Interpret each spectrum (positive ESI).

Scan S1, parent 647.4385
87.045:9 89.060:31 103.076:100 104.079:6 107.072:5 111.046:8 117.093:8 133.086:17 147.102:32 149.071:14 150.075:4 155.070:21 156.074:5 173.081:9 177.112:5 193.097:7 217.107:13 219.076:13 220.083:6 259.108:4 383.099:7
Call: Likely formula C30H60O13 ([M+NH4]+, ion C30H64NO13+). The selected precursor is its M+1 isotope peak. tR 237 s.

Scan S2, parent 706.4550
87.045:12[C4H7O2+] 89.060:32[C4H9O2+] 103.076:100[C5H11O2+] 104.079:6 117.091:10[C6H13O2+] 133.086:13[C6H13O3+] 147.102:24[C7H15O3+] 276.069:6 706.458:8[C32H68NO15+ precursor]
Call: Ion formula probably C32H68NO15+. tR 241 s.
Chance of each structure for C32H64O15 [M+NH4]+: C=CCOCCOCCOCCOCCOCCOCCOCCOCCOCCOCCOCCOCCOCCOCCOC, p=30%; COCCOCCOCCOCCOCCOCCOCCOCCOCCOCCOCCOCCOCCOC1CCCCO1 (in silico), p=3%; C=C(C)OCCOCCOCCOCCOCCOCCOCCOCCOCCOCCOCCOCCOCCOCCOC (in silico), p=3%; something else, p=64%

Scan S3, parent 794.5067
87.045:14[C4H7O2+] 89.060:39[C4H9O2+] 103.076:100[C5H11O2+] 104.079:6 113.060:4[C6H9O2+] 117.091:10[C6H13O2+] 133.086:19[C6H13O3+] 147.102:25[C7H15O3+] 794.510:10[C36H76NO17+ precursor]
Call: Ion formula probably C36H76NO17+. tR 248 s.
Chance of each structure for C36H72O17 [M+NH4]+: C=CCOCCOCCOCCOCCOCCOCCOCCOCCOCCOCCOCCOCCOCCOCCOCCOCCOC, p=39%; C=COCCCOCCOCCOCCOCCOCCOCCOCCOCCOCCOCCOCCOCCOCCOCCOCCOC, p=6%; something else, p=55%

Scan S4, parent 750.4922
87.045:13[C4H7O2+] 89.060:34[C4H9O2+] 103.076:100[C5H11O2+] 104.079:6 117.091:11[C6H13O2+] 133.086:15[C6H13O3+] 147.102:24[C7H15O3+] 149.071:5 750.485:8[C34H72NO16+ precursor]
Call: Likely formula C34H68O16 ([M+NH4]+, ion C34H72NO16+). A better scan would help confirm this. tR 245 s.
Chance of each structure for C34H68O16 [M+NH4]+: C=CCOCCOCCOCCOCCOCCOCCOCCOCCOCCOCCOCCOCCOCCOCCOCCOC, p=31%; something else, p=69%

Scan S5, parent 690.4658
87.045:9[C4H7O2+] 89.060:30[C4H9O2+] 103.076:100[C5H11O2+] 104.079:5 114.093:4 117.093:11[C6H13O2+] 133.086:15[C6H13O3+] 147.102:33[C7H15O3+] 149.073:4 155.070:7 158.118:5[C8H16NO2+] 219.077:5 623.362:12 690.463:55[C32H68NO14+ precursor]
Call: Ion formula probably C32H68NO14+. tR 239 s.

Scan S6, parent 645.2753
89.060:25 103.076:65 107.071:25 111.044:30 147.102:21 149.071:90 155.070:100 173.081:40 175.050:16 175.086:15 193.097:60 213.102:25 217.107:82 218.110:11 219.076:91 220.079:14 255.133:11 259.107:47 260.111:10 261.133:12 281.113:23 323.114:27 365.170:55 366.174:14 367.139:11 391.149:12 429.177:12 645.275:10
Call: By mass alone: 89.060 C4H9O2+. Commonly read as 89.060 (polyethylene glycol unit), though other structures fit. No formula scored well. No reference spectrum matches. tR 238 s.

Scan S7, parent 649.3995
87.045:19[C4H7O2+] 89.060:100[C4H9O2+] 90.064:4 103.076:99[C5H11O2+] 104.079:5 117.091:6[C6H13O2+] 131.070:5[C6H11O3+] 133.086:54[C6H13O3+] 147.102:27[C7H15O3+] 155.070:6 158.118:5 177.112:11[C8H17O4+]
Call: Tentatively COCCOCCOCCOCCOCCOCCOCCOCCOCCOCCOCCOCCOCCOCCO (C29H60O15, [M+H]+). tR 241 s.
Chance of each structure for C29H60O15 [M+H]+: COCCOCCOCCOCCOCCOCCOCCOCCOCCOCCOCCOCCOCCOCCO, p=56%; something else, p=44%

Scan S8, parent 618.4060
87.045:8[C4H7O2+] 89.060:19[C4H9O2+] 103.076:100[C5H11O2+] 104.079:6 117.091:8[C6H13O2+] 133.086:9[C6H13O3+] 147.102:28[C7H15O3+] 618.406:12[C28H60NO13+ precursor]
Call: Tentatively C=CCOCCOCCOCCOCCOCCOCCOCCOCCOCCOCCOCCOCCOC (C28H56O13, [M+NH4]+). Likely class: Organooxygen compounds. tR 238 s.
Chance of each structure for C28H56O13 [M+NH4]+: C=CCOCCOCCOCCOCCOCCOCCOCCOCCOCCOCCOCCOCCOC, p=56%; COCCOCCOCCOCCOCCOCCOCCOCCOCCOCCOCCOC1CCCCO1, p=5%; C=COCCCOCCOCCOCCOCCOCCOCCOCCOCCOCCOCCOCCOC, p=3%; something else, p=36%

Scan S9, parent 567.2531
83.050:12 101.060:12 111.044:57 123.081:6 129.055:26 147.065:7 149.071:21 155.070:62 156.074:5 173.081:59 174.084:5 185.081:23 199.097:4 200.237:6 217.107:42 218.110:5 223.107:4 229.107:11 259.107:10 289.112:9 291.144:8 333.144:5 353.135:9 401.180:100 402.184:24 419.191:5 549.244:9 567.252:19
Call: Candidate ion formulas, none certain: C27H39N2O11+, score 0.12. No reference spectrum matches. tR 246 s.

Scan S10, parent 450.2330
83.050:5[C5H7O+] 111.044:15[C6H7O2+] 155.070:100 156.074:10 173.081:21[C8H13O4+] 217.107:16[C10H17O5+] 236.080:13 389.180:9[C18H29O9+ (C2H7NO lost)] 433.207:71[C20H33O10+ (NH3 lost)] 434.210:20
Call: Likely 1,4,7,14,17,20-hexaoxacyclohexacosane-8,13,21,26-tetrone, O=C1CCCCC(=O)OCCOCCOC(=O)CCCCC(=O)OCCOCCO1 (C20H32O10, [M+NH4]+). Likely class: Carboxylic acids and derivatives. tR 242 s.
Chance of each structure for C20H32O10 [M+NH4]+: 1,4,7,14,17,20-hexaoxacyclohexacosane-8,13,21,26-tetrone, O=C1CCCCC(=O)OCCOCCOC(=O)CCCCC(=O)OCCOCCO1, p=74%; something else, p=26%

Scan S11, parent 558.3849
87.045:5[C4H7O2+] 89.060:15[C4H9O2+] 103.076:100[C5H11O2+] 117.091:7[C6H13O2+] 133.086:8[C6H13O3+] 147.102:30[C7H15O3+] 155.070:7 219.076:8 261.133:4[C12H21O6+] 558.384:62[C26H56NO11+ precursor]
Call: Likely formula C26H52O11 ([M+NH4]+, ion C26H56NO11+). tR 232 s.
Chance of each structure: COCCOCCOCCOCCOCCOCCOCCOCCOCCCCC(=O)OC(C)(C)C as [M+NH4]+ (in silico), p=8%; CCCNCCOCCOCCOCCOCCOCCOCCOCCOCCOCCOCCOC as [M+H]+, p=7%; COCCOCCOCCOCCOCCOCCOCCOCCOC(C)C(=O)OC(C)CC(C)C as [M+NH4]+, p=3%; something else, p=82%

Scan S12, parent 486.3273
87.045:7[C4H7O2+] 89.060:15[C4H9O2+] 103.076:100[C5H11O2+] 104.079:6 117.091:5[C6H13O2+] 133.086:8[C6H13O3+] 147.101:27[C7H15O3+] 486.326:7[C22H48NO10+ precursor]
Call: Tentatively C=CCOCCOCCOCCOCCOCCOCCOCCOCCOCCOC (C22H44O10, [M+NH4]+). Likely class: Organooxygen compounds. tR 234 s.
Chance of each structure for C22H44O10 [M+NH4]+: C=CCOCCOCCOCCOCCOCCOCCOCCOCCOCCOC, p=60%; something else, p=40%

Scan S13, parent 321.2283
75.100:34 99.092:5[C5H11N2+] 100.076:29[C5H10NO+] 103.076:3[C5H11O2+] 111.044:7[C6H7O2+] 155.070:12 173.081:15[C9H9N4+ (C8H20O2 lost)] 217.107:23 248.139:71[C13H18N3O2+ (C4H11N lost)] 249.142:13 321.228:100[C17H29N4O2+ precursor]
Call: [M+H]+ of C17H28N4O2; a weak lead is CCN(CC)C(=O)Nc1ccc(C)c(NC(=O)N(CC)CC)c1 or something close to it. tR 233 s.
Chance of each structure for C17H28N4O2 [M+H]+: CCN(CC)C(=O)Nc1ccc(C)c(NC(=O)N(CC)CC)c1, p=31%; CCN(CC)C(=O)Nc1cccc(NC(=O)N(CC)CC)c1C, p=4%; something else, p=65%

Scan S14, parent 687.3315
83.050:5[C5H7O+] 89.060:5[C4H9O2+] 103.077:5[C5H11O2+] 111.044:20[C6H7O2+] 149.071:31[C8H9N2O+] 155.070:100 156.074:9 173.081:37[C8H13O4+] 193.097:32[C10H13N2O2+] 213.103:9[C13H13N2O+] 217.107:59[C10H17O5+] 218.111:6 219.076:6[C11H11N2O3+] 231.113:7[C13H15N2O2+] 251.084:7 255.134:8[C12H19N2O4+] 259.108:29[C14H15N2O3+] 260.111:6 261.133:16[C12H21O6+] 303.133:5 365.171:24[C18H25N2O6+] 366.173:7 389.181:6 433.207:35 434.209:10 477.234:6 581.269:7[C28H41N2O11+ (C4H10O3 lost)] 687.330:10[C32H51N2O14+ precursor]
Call: Ion formula probably C32H51N2O14+. tR 237 s.

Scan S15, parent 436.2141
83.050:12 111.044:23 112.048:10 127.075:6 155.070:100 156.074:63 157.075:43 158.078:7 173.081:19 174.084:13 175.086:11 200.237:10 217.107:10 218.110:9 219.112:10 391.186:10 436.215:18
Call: Reads as magnesium adduct ion (MgC16H34N3O9+). tR 241 s.

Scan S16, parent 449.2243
83.050:7[C5H7O+] 87.045:9[C4H7O2+] 89.060:24[C4H9O2+] 103.076:15[C5H11O2+] 111.044:16[C6H7O2+] 114.092:9[C6H12NO+] 129.055:5[C6H9O3+] 132.055:35 133.088:11[C6H13O3+] 145.076:10 147.102:5[C7H15O3+] 149.071:8 155.070:97 156.074:5 158.118:8[C8H16NO2+] 173.081:28 217.107:24 219.076:19 233.053:16[C9H10N2NaO4+] 305.147:43[C14H22N2NaO4+ (C7H12O3 lost)] 306.151:8 331.127:6[C15H20N2NaO5+ (C6H14O2 lost)] 349.137:59[C15H22N2NaO6+ (C6H12O lost)] 350.140:14 389.180:10 433.207:61 434.210:10 449.224:100[C21H34N2NaO7+ precursor]
Call: Ion formula probably C21H34N2NaO7+. Another ion of the same compound would help confirm this. tR 237 s.

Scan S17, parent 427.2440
83.086:46[C6H11+] 89.060:20[C4H9O2+] 103.076:24[C5H11O2+] 117.091:23[C6H13O2+] 132.055:5 133.086:12[C6H13O3+] 135.102:15[C6H15O3+] 147.102:10[C7H15O3+] 149.071:18[C8H9N2O+] 167.082:7[C8H11N2O2+] 175.050:17[C9H7N2O2+] 193.061:100[C9H9N2O3+] 194.064:11 207.113:13[C11H15N2O2+] 211.071:27[C9H11N2O4+] 219.076:5[C11H11N2O3+] 251.102:83[C12H15N2O4+ (C9H20O3 lost)] 252.106:13 253.164:8[C11H25O6+ (C10H10N2O lost)] 283.165:6[C14H23N2O4+ (C7H12O3 lost)] 327.155:16[C15H23N2O6+ (C6H12O lost)] 409.234:6[C21H33N2O6+ (H2O lost)]
Call: Ion formula probably C21H35N2O7+. tR 236 s.

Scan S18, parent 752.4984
87.045:7[C4H7O2+] 87.081:26[C5H11O+] 89.060:82[C4H9O2+] 103.076:100[C5H11O2+] 104.080:5 117.091:18[C6H13O2+] 131.107:38[C7H15O2+] 133.086:19[C6H13O3+] 147.102:34[C7H15O3+] 149.071:5 175.133:14[C9H19O3+] 177.112:8[C8H17O4+] 193.100:6[C15H13+] 217.107:6[C10H17O5+] 219.077:7
Call: Likely formula C34H70O16 ([M+NH4]+, ion C34H74NO16+). tR 234 s.
Chance of each structure for C34H70O16 [M+NH4]+: CCCOCCOCCOCCOCCOCCOCCOCCOCCOCCOCCOCCOCCOCCOCCOCCOC, p=24%; COCCOCCOCCOCCOCCOCCOCCOCCOCCOCCOCCOCCOCCOCCOCCOC(C)C (in silico), p=5%; something else, p=71%

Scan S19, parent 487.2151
87.045:1[C4H7O2+] 89.060:4[C4H9O2+] 103.076:14[C5H11O2+] 104.079:1 117.091:1[C6H13O2+] 133.086:3[C6H13O3+] 147.101:4[C7H15O3+] 177.112:1[C8H17O4+] 487.215:100[C21H36NaO11+ precursor]
Call: Likely formula C21H36O11 ([M+Na]+, ion C21H36NaO11+). Another ion of the same compound would help confirm this. tR 235 s.

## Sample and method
Species: Homo sapiens
Mass spectrometer: Q Exactive
Preparation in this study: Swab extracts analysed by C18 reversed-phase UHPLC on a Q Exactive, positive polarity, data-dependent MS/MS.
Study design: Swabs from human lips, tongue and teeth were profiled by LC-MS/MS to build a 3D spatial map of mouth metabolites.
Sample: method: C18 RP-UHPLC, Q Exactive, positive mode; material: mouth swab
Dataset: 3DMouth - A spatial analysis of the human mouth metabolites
Keywords: Human, Swab, Mouth, Teeth
